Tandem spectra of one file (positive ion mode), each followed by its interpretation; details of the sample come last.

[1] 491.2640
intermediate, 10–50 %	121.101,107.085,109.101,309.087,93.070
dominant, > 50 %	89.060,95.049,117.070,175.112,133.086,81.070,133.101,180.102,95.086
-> By mass alone: 121.101 C9H13+, 117.070 C9H9+, 109.101 C8H13+, 107.085 C8H11+, 95.086 C7H11+, 95.049 C6H7O+, 93.070 C7H9+, 89.060 C4H9O2+, 81.070 C6H9+. Eluted at 4.4 min.

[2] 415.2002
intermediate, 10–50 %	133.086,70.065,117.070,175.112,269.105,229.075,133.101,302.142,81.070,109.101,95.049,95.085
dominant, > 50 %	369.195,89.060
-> Precursor loses CH2O2 to 369.195. By mass alone: 117.070 C9H9+, 109.101 C8H13+, 95.085 C7H11+, 95.049 C6H7O+, 89.060 C4H9O2+, 81.070 C6H9+, 70.065 C4H8N+. Ranked ion formulas (unconfirmed): C18H31N4O5S+ (96% of fragment height). Eluted at 4.4 min.

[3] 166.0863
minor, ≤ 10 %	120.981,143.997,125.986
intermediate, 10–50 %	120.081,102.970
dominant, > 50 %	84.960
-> Ion formula C9H12NO2+; adduct and structure open. Some main peaks are unassigned, so the spectrum may be mixed. Eluted at 4.5 min.

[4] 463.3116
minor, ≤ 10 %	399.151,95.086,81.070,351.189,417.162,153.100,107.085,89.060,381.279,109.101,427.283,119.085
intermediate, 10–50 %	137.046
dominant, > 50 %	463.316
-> By mass alone: 137.046 C5H5N4O+, 119.085 C9H11+, 109.101 C8H13+, 107.085 C8H11+, 95.086 C7H11+, 89.060 C4H9O2+, 81.070 C6H9+. Eluted at 4.6 min.

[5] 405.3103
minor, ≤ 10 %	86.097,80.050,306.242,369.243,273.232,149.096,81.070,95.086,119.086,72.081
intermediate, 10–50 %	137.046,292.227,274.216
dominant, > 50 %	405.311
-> Ion formula probably C24H41N2O3+. Eluted at 4.8 min.
Peak formulas, by exact mass: 72.081 = C4H10N+ | 80.050 = C5H6N+ | 81.070 = C6H9+ | 86.097 = C5H12N+ | 95.086 = C7H11+ | 119.086 = C9H11+ | 149.096 = C10H13O+ | 273.232 = C18H29N2+ | 274.216 = C18H28NO+ | 292.227 = C18H30NO2+ | 306.242 = C19H32NO2+ (loss of C5H9NO) | 405.311 = C24H41N2O3+ precursor

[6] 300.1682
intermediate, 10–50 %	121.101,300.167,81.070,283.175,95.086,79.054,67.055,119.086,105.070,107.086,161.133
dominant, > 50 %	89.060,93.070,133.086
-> By mass alone: 161.133 C12H17+, 121.101 C9H13+, 119.086 C9H11+, 107.086 C8H11+, 105.070 C8H9+, 95.086 C7H11+, 93.070 C7H9+, 89.060 C4H9O2+, 81.070 C6H9+, 79.054 C6H7+, 67.055 C5H7+. Eluted at 4.8 min.

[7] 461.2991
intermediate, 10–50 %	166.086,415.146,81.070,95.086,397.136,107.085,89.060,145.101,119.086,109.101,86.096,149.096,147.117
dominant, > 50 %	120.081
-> By mass alone: 149.096 C10H13O+, 147.117 C11H15+, 145.101 C11H13+, 120.081 C8H10N+, 119.086 C9H11+, 109.101 C8H13+, 107.085 C8H11+, 95.086 C7H11+, 89.060 C4H9O2+, 86.096 C5H12N+, 81.070 C6H9+. Eluted at 4.8 min.

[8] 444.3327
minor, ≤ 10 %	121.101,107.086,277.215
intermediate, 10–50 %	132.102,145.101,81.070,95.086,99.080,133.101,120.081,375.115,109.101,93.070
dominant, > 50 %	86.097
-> Ion formula probably C24H46NO6+. Another ion of the same compound would help confirm this. Eluted at 4.8 min.
Peak formulas, by exact mass: 81.070 = C6H9+ | 86.097 = C5H12N+ | 93.070 = C7H9+ | 95.086 = C7H11+ | 99.080 = C6H11O+ | 107.086 = C8H11+ | 109.101 = C8H13+ | 120.081 = C8H10N+ | 121.101 = C9H13+ | 132.102 = C6H14NO2+ | 145.101 = C11H13+

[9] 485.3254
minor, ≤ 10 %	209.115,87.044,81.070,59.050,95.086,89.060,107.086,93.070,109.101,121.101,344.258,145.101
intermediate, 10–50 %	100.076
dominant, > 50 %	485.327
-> By mass alone: 145.101 C11H13+, 121.101 C9H13+, 109.101 C8H13+, 107.086 C8H11+, 100.076 C5H10NO+, 95.086 C7H11+, 93.070 C7H9+, 89.060 C4H9O2+, 87.044 C4H7O2+, 81.070 C6H9+, 59.050 C3H7O+. Eluted at 4.8 min.

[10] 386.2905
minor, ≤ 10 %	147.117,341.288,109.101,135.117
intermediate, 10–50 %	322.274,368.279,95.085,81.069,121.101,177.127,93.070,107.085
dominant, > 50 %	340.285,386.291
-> C21H40NO5+; most likely C21H39NO5 as [M+H]+. No structure assigned. Eluted at 4.8 min.
Peak formulas, by exact mass: 81.069 = C6H9+ | 93.070 = C7H9+ | 95.085 = C7H11+ | 107.085 = C8H11+ | 109.101 = C8H13+ | 121.101 = C9H13+ | 135.117 = C10H15+ | 147.117 = C11H15+ | 177.127 = C12H17O+ | 322.274 = C20H36NO2+ (loss of CH2O2 + H2O) | 340.285 = C20H38NO3+ (loss of CH2O2) | 368.279 = C21H38NO4+ (loss of H2O) | 386.291 = C21H40NO5+ precursor

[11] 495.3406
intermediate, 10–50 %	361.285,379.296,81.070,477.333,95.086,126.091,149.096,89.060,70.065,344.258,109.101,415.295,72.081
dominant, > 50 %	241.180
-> Ion formula probably C27H47N2O6+. Eluted at 5.0 min.
Peak formulas, by exact mass: 70.065 = C4H8N+ | 72.081 = C4H10N+ | 81.070 = C6H9+ | 95.086 = C7H11+ | 109.101 = C8H13+ | 126.091 = C7H12NO+ | 149.096 = C10H13O+ | 241.180 = C14H25O3+ | 344.258 = C22H34NO2+ | 361.285 = C22H37N2O2+ | 379.296 = C22H39N2O3+ | 415.295 = C25H39N2O3+ (loss of C2H8O3) | 477.333 = C27H45N2O5+ (loss of H2O)

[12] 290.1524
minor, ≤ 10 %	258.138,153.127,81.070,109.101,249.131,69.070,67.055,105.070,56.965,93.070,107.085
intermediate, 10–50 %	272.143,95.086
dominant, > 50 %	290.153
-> Precursor loses H2O to 272.143. By mass alone: 153.127 C10H17O+, 109.101 C8H13+, 107.085 C8H11+, 105.070 C8H9+, 95.086 C7H11+, 93.070 C7H9+, 81.070 C6H9+, 69.070 C5H9+, 67.055 C5H7+. Eluted at 5.2 min.

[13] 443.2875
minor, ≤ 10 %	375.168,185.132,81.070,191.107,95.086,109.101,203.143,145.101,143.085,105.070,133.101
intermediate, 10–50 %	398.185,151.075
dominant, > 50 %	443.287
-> C24H40N2NaO4+; most likely C24H40N2O4 as [M+Na]+. No structure assigned. Another ion of the same compound would help confirm this. Eluted at 5.3 min.
Peak formulas, by exact mass: 81.070 = C6H9+ | 95.086 = C7H11+ | 105.070 = C8H9+ | 109.101 = C8H13+ | 143.085 = C11H11+ | 145.101 = C11H13+ | 151.075 = C9H11O2+ | 185.132 = C14H17+ | 191.107 = C12H15O2+ | 203.143 = C14H19O+ | 443.287 = C24H40N2NaO4+ precursor

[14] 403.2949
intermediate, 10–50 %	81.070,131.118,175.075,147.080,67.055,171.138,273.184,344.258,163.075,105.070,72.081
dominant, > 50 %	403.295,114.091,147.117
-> Ion formula probably C24H39N2O3+. Eluted at 5.3 min.
Peak formulas, by exact mass: 67.055 = C5H7+ | 72.081 = C4H10N+ | 81.070 = C6H9+ | 105.070 = C8H9+ | 114.091 = C6H12NO+ | 131.118 = C6H15N2O+ | 147.080 = C10H11O+ | 147.117 = C11H15+ | 163.075 = C10H11O2+ | 171.138 = C10H19O2+ | 175.075 = C11H11O2+ | 273.184 = C18H25O2+ | 344.258 = C22H34NO2+ (loss of C2H5NO) | 403.295 = C24H39N2O3+ precursor

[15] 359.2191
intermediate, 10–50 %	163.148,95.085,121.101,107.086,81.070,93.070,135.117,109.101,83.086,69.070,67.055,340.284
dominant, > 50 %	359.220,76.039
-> Ion formula probably C20H32NaO4+. Eluted at 6.1 min.
Peak formulas, by exact mass: 67.055 = C5H7+ | 69.070 = C5H9+ | 81.070 = C6H9+ | 83.086 = C6H11+ | 93.070 = C7H9+ | 95.085 = C7H11+ | 107.086 = C8H11+ | 109.101 = C8H13+ | 121.101 = C9H13+ | 135.117 = C10H15+ | 163.148 = C12H19+ | 359.220 = C20H32NaO4+ precursor

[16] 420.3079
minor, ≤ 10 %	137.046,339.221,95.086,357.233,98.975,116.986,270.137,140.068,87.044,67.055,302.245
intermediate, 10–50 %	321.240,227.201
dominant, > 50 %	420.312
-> By mass alone: 137.046 C5H5N4O+, 95.086 C7H11+, 87.044 C4H7O2+, 67.055 C5H7+. Eluted at 6.9 min.

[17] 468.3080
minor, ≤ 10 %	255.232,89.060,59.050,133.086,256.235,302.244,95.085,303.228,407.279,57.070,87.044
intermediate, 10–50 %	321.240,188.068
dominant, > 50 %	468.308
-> C27H43NNaO4+; most likely C27H43NO4 as [M+Na]+. No structure assigned. Class: Carboxylic acids and derivatives. Another ion of the same compound would help confirm this. Eluted at 7.1 min.
Peak formulas, by exact mass: 57.070 = C4H9+ | 59.050 = C3H7O+ | 87.044 = C4H7O2+ | 95.085 = C7H11+ | 188.068 = C9H11NNaO2+ | 255.232 = C16H31O2+ | 302.244 = C18H33NNaO+ | 303.228 = C18H32NaO2+ | 321.240 = C18H34NaO3+ | 468.308 = C27H43NNaO4+ precursor

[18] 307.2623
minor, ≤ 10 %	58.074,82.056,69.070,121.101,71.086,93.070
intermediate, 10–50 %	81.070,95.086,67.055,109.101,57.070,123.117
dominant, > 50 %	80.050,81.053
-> C20H35O2+; most likely C20H34O2 as [M+H]+. No structure assigned. Eluted at 7.5 min.
Peak formulas, by exact mass: 57.070 = C4H9+ | 67.055 = C5H7+ | 69.070 = C5H9+ | 71.086 = C5H11+ | 81.070 = C6H9+ | 93.070 = C7H9+ | 95.086 = C7H11+ | 109.101 = C8H13+ | 121.101 = C9H13+ | 123.117 = C9H15+

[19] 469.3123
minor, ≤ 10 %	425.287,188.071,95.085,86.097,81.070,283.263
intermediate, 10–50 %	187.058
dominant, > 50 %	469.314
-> C24H46NaO7+; most likely C24H46O7 as [M+Na]+. No structure assigned. Eluted at 8.0 min.
Peak formulas, by exact mass: 95.085 = C7H11+ | 187.058 = C6H12NaO5+ | 425.287 = C22H42NaO6+ (loss of C2H4O) | 469.314 = C24H46NaO7+ precursor

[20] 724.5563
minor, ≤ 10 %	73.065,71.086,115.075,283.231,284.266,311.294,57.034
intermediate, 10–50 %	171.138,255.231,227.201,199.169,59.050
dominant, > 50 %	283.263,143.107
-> C38H78NO11+; most likely C38H74O11 as [M+NH4]+. No structure assigned. Eluted at 9.1 min.
Candidates for C38H74O11 [M+NH4]+, with the chance of each: CCCCCCCCCCCCCC(=O)OCCOCCOCCOCCOCCOCCOCCOCCOC(=O)CCCCCCC (in silico), p=0.15 | CCCCCCCCCCCCCC(=O)OCCOCCOCCOCCOCCOCCOCCOCCOC(=O)C(CC)CCCC (in silico), p=0.04 | CCCCCCCCCCCC(=O)OCCOCCOCCOCCOCCOCCOCCOCCOC(=O)CCCCCCCCC, p=0.03 | other, p=0.78
Peak formulas, by exact mass: 59.050 = C3H7O+ | 71.086 = C5H11+ | 73.065 = C4H9O+ | 115.075 = C6H11O2+ | 143.107 = C8H15O2+ | 171.138 = C10H19O2+ | 199.169 = C12H23O2+ | 227.201 = C14H27O2+ | 255.231 = C16H31O2+ | 283.263 = C18H35O2+

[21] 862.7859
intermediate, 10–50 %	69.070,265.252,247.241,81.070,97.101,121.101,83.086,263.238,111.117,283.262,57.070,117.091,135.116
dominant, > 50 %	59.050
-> C54H104NO6+; most likely C54H100O6 as [M+NH4]+. No structure assigned. Eluted at 9.4 min.
Peak formulas, by exact mass: 57.070 = C4H9+ | 59.050 = C3H7O+ | 69.070 = C5H9+ | 81.070 = C6H9+ | 83.086 = C6H11+ | 97.101 = C7H13+ | 111.117 = C8H15+ | 117.091 = C6H13O2+ | 121.101 = C9H13+ | 135.116 = C10H15+ | 247.241 = C18H31+ | 263.238 = C18H31O+ | 265.252 = C18H33O+ | 283.262 = C18H35O2+

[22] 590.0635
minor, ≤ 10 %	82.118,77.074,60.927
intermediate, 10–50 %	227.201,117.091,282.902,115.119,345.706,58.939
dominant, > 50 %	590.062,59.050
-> By mass alone: 117.091 C6H13O2+, 59.050 C3H7O+. Eluted at 9.4 min.

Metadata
Organism or sample type: Homo sapiens
Instrument: Q Exactive
Study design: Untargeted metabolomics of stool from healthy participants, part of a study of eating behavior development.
Sample metadata: extract: ethanol-water (9:1); material: stool; method: C18 RP-UHPLC, Q Exactive, positive mode; clinical group: healthy
Study: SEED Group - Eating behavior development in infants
